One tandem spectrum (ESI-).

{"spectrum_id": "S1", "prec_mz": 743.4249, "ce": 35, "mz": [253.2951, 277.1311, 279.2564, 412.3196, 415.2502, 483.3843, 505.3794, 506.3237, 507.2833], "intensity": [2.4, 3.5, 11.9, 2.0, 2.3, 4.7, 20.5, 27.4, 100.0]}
Formula candidates: C37H64N2O11P- 0.23. The spectrum may be mixed. RT = 95.0 min

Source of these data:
Listed for the study as a whole: Petroselinum crispum, blank sample
Instrument: LTQ-FT (Thermo Fisher Scientific)
This injection: cultivar: Paramount; treatment: greenhouse grown, 34S labeled; organism: Petroselinum crispum
Dataset: LC-MS analysis of parsley
